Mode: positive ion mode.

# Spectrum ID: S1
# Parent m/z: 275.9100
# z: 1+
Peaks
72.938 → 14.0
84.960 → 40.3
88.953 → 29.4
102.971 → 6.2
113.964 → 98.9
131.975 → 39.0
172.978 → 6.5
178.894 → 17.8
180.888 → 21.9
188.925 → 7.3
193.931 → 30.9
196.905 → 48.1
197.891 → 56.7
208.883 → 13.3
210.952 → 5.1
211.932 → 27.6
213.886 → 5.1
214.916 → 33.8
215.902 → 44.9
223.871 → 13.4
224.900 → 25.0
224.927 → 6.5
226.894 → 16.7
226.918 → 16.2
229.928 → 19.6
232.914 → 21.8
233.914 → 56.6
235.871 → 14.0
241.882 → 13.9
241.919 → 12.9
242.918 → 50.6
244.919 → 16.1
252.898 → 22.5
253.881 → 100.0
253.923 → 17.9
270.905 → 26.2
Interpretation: Reads as inorganic or metal-containing ion. Observed at 8.3 min.

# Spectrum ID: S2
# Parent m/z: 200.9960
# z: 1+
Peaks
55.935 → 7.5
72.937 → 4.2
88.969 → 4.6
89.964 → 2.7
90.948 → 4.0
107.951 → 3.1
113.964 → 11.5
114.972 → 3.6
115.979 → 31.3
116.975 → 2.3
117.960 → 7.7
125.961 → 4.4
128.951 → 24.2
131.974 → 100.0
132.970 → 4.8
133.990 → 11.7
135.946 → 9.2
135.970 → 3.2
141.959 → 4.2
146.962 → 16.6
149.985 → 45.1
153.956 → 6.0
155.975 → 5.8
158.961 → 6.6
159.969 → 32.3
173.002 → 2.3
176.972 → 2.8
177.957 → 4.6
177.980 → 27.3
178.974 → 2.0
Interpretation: Reads as inorganic or metal-containing ion. Observed at 8.3 min.

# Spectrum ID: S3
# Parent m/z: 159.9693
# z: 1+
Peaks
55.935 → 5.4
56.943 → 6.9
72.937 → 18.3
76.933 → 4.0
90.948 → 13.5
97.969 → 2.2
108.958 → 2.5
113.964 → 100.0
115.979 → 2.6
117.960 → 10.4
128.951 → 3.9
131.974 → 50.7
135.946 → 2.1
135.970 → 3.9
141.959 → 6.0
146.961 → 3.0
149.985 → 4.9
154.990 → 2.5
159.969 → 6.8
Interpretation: Reads as inorganic or metal-containing ion. Observed at 8.3 min.

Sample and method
Source given for the study: environmental samples
Instrument: Q Exactive
Preparation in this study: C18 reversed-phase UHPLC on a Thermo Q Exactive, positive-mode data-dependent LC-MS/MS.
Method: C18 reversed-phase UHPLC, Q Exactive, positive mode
Dataset: EMP 500 Metabolomics
